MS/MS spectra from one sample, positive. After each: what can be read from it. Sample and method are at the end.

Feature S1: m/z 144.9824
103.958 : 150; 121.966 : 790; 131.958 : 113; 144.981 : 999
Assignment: Probably not a sample metabolite as such: iron adduct ion, FeC3H7NO2+. tR 5.8 min.

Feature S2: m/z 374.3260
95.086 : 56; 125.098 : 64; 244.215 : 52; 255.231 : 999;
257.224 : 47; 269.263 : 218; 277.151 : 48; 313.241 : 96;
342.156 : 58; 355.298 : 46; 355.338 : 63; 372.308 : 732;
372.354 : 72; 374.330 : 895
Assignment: Best ion formula, uncertain: C21H44NO4+. A better scan would help confirm this. tR 5.8 min.
Assigned peaks: 95.086: C7H11+ | 255.231: C16H31O2+ | 374.330: C21H44NO4+ (precursor)

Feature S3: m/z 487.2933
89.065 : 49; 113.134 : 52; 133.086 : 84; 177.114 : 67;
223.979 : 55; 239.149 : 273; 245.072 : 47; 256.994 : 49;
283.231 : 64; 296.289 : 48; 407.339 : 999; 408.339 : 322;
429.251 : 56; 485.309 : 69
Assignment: [M+H]+ of C22H46O9S; probably C12-alkyl-5-ethoxy-sulfate, CCCCCCCCCCCCOCCOCCOCCOCCOCCOS(=O)(=O)O or a near isomer. Class: Organic sulfuric acids and derivatives. tR 5.8 min.
Chance of each structure for C22H46O9S [M+H]+: C12-alkyl-5-ethoxy-sulfate, CCCCCCCCCCCCOCCOCCOCCOCCOCCOS(=O)(=O)O 0.72 | not listed 0.28
Assigned peaks: 113.134: C8H17+ | 133.086: C6H13O3+ | 177.114: C8H17O4+ | 239.149: C10H23O6+ | 407.339: C22H47O6+ loss of SO3 | 429.251: C19H41O8S+ loss of C3H6O

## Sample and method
Organism: Homo sapiens
Instrument: maXis
Preparation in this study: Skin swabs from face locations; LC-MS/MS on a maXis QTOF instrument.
Material: facial skin swab
Time: day 14, 88 hours after use
Treatment: Colgate facial cleanser
Dataset: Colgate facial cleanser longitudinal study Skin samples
